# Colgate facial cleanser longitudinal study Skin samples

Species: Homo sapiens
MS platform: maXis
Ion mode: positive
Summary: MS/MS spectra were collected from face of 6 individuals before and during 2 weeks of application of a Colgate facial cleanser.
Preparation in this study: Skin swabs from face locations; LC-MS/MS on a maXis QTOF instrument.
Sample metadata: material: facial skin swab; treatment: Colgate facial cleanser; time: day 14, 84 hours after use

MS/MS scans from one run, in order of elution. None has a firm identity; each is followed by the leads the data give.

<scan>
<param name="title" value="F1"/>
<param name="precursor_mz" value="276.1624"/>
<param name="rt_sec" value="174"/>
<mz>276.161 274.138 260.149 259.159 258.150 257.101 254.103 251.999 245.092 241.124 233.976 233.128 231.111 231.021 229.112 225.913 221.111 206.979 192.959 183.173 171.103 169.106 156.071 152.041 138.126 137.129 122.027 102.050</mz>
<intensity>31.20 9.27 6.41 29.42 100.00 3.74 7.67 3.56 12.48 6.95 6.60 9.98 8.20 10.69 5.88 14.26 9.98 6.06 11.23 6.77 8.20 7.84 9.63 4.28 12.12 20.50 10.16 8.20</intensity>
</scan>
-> Candidate ion formulas, none certain: C13H26NO3S+, score 0.65. If right, neutral C13H25NO3S, [M+H]+. Under C13H26NO3S+: peaks explained: 258.150 C13H24NO2S+, 241.124 C13H21O2S+, 183.173 C12H23O+, 138.126 C9H16N+, 122.027 C3H8NO2S+.

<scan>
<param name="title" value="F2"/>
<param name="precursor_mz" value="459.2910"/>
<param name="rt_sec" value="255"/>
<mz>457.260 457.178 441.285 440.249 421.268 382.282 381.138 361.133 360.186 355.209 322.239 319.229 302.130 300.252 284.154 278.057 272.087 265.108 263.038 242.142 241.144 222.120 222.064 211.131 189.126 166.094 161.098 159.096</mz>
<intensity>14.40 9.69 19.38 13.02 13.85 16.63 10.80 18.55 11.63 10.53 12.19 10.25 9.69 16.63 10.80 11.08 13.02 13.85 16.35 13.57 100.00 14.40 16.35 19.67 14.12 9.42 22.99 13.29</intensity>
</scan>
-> Composition C22H44NaO8+; not identified further. This ion alone may not settle the call.

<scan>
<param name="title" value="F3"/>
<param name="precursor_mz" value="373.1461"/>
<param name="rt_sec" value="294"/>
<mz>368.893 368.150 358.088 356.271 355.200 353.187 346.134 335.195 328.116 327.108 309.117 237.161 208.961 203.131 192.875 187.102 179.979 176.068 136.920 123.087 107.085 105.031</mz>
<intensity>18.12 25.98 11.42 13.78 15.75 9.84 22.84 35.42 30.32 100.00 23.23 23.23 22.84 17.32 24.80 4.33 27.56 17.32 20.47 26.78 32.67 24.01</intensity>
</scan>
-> Losses from the precursor: HCN to 346.134. Fragments with one fitting formula: 107.085 C8H11+.

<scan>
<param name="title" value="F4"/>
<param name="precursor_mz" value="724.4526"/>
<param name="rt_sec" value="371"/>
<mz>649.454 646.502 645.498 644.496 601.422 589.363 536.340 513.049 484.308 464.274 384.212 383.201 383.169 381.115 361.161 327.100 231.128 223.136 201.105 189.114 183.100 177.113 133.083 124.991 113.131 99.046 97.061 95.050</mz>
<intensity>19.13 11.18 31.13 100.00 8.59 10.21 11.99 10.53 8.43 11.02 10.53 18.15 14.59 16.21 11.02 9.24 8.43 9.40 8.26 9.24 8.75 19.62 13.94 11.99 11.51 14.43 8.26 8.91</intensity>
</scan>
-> Losses from the precursor: SO3 to 644.496. Fragments with one fitting formula: 113.131 C8H17+, 95.050 C6H7O+.

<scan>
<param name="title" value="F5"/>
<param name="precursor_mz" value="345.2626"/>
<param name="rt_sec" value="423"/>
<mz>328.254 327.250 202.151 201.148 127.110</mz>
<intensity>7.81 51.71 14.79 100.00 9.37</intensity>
<annotation>"" "C19H35O4+ loss of H2O" "" "C11H21O3+ loss of C8H16O2" ""</annotation>
</scan>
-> Ion formula probably C19H37O5+.

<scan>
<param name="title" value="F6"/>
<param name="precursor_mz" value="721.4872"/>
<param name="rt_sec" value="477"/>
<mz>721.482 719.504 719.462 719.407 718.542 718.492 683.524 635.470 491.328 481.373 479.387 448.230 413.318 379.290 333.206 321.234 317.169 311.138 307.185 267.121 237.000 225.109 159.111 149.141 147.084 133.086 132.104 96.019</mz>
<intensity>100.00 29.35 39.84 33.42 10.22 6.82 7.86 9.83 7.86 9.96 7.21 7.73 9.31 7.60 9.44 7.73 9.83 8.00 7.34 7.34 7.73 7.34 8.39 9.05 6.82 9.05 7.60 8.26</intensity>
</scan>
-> Ion formula probably C36H74KO11+. This ion alone may not settle the call.

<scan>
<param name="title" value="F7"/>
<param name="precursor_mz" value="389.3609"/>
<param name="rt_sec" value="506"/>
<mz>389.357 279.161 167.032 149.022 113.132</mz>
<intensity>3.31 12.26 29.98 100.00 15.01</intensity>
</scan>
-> Ion formula probably C23H49O4+.

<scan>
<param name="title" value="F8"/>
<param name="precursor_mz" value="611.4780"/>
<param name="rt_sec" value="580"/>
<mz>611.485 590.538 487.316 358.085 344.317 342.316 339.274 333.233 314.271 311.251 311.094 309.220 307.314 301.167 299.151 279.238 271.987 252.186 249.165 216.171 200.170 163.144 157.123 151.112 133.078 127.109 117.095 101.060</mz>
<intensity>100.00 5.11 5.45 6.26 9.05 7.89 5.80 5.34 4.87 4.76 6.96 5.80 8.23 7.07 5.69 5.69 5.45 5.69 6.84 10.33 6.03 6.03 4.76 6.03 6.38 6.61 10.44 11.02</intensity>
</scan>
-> Fragments with one fitting formula: 157.123 C9H17O2+.
